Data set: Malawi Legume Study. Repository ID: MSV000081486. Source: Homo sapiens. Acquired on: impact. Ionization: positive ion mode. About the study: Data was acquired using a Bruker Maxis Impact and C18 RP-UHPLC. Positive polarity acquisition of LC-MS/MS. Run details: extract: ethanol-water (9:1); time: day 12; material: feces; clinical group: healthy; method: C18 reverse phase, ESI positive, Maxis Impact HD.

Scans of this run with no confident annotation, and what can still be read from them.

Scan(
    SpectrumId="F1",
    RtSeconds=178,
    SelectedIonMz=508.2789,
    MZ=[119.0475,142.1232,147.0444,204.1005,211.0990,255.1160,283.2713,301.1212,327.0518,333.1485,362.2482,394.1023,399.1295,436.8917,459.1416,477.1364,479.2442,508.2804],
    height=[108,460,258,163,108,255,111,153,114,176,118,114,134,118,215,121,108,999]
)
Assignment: Ion formula probably C29H38N3O5+. This scan alone may not settle the call. Estimated probability 0.85.
Peak formulas, by exact mass: 142.1232 C8H16NO+ | 147.0444 C9H7O2+ | 211.0990 C11H15O4+ | 508.2804 C29H38N3O5+ (precursor)

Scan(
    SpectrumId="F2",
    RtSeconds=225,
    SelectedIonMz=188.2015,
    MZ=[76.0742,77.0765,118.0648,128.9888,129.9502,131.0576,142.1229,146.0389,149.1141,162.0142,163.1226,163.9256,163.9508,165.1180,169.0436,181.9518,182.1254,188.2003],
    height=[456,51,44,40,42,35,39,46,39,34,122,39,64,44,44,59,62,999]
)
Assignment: Ion formula probably C11H26NO+. Estimated probability 0.56.
Peak formulas, by exact mass: 76.0742 C3H10NO+ | 188.2003 C11H26NO+ (precursor)
Candidates for C11H25NO [M+H]+, with the chance of each: CCCCC(CC)COCCCN: 0.32 | not listed: 0.68

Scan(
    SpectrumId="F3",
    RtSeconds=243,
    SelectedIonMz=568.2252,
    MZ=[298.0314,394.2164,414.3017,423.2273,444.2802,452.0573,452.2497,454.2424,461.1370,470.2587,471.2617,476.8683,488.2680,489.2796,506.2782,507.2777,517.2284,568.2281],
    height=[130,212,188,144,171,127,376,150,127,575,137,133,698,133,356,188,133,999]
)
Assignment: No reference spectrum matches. Formula candidates: C27H40NO8P2+ (79% of fragment height). Neutral losses: SO3 to 488.2680.

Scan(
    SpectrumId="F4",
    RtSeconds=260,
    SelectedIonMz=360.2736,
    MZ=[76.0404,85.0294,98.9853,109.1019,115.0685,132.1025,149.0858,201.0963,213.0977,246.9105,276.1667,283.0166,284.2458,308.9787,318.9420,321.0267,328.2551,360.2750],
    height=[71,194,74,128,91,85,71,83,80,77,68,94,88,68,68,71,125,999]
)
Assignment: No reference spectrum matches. No formula scored well. Small ions: 85.0294 C4H5O2+, 76.0404 C2H6NO2+.

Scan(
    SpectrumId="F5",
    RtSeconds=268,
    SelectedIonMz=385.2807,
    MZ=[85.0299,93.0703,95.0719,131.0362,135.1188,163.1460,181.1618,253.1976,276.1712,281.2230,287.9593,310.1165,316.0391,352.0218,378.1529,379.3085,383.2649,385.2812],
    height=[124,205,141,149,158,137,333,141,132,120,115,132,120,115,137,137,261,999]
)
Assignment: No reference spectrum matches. No formula scored well. Small ions: 135.1188 C10H15+, 85.0299 C4H5O2+.

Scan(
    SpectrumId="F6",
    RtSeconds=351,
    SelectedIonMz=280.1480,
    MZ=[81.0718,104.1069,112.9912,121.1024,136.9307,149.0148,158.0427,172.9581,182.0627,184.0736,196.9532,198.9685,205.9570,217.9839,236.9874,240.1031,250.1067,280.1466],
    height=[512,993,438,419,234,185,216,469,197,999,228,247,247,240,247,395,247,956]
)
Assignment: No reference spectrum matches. No formula scored well. Small ions: 121.1024 C9H13+, 104.1069 C5H14NO+, 81.0718 C6H9+.

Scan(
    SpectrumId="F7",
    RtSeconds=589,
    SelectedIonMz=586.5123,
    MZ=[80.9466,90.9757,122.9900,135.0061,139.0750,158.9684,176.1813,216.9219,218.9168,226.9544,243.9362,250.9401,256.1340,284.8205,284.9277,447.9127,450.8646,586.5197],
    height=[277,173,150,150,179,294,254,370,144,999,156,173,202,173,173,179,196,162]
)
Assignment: Ion formula probably C36H69NNaO3+. Another ion of the same compound would help confirm this. Some main peaks are unassigned, so the spectrum may be mixed.
